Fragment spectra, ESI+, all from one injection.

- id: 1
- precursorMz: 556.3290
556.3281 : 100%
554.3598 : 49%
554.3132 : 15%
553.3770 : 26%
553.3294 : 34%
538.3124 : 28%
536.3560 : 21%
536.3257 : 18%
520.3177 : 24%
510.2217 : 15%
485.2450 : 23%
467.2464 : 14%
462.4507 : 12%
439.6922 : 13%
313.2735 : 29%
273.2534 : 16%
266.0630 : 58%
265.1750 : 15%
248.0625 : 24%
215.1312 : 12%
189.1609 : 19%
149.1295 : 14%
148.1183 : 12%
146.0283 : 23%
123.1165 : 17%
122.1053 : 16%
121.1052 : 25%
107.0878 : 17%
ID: Precursor loses HF to 536.3257. Small ions: 123.1165 C9H15+. No formula scored well. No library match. It comes off at 437 s.

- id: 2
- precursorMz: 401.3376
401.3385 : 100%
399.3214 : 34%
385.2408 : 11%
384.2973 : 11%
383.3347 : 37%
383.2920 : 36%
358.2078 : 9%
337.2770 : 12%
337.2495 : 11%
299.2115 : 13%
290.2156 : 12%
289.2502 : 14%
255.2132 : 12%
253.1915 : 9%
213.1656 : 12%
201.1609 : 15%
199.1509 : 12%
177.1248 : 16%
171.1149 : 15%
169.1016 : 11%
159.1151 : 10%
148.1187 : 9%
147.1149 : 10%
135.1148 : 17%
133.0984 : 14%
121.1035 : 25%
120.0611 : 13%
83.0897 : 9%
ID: Small ions: 169.1016 C13H13+. No formula scored well. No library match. It comes off at 426 s.

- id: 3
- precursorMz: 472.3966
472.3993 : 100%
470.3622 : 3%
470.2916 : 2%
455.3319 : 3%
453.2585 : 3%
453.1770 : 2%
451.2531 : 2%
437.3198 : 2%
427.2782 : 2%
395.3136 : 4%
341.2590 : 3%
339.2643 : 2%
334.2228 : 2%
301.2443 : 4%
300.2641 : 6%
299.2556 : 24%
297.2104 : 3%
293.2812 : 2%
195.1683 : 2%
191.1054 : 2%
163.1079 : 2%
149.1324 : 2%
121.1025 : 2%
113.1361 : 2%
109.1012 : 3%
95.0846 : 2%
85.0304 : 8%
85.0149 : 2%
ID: Ion formula probably C27H54NO5+. Estimated probability 0.59. It comes off at 439 s.
Peak formulas, by exact mass: m/z 95.0846 C7H11+; m/z 109.1012 C8H13+; m/z 149.1324 C11H17+; m/z 191.1054 C12H15O2+; m/z 293.2812 C20H37O+; m/z 299.2556 C18H35O3+; m/z 395.3136 C24H43O4+; m/z 472.3993 C27H54NO5+ precursor

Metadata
Species: Mus musculus
MS platform: maXis
Preparation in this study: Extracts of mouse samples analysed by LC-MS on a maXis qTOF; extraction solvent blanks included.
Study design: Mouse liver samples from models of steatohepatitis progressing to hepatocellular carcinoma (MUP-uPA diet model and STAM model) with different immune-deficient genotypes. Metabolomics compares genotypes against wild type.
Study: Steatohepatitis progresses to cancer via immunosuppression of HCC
Tags: HCC, NAFLD, NASH
Repository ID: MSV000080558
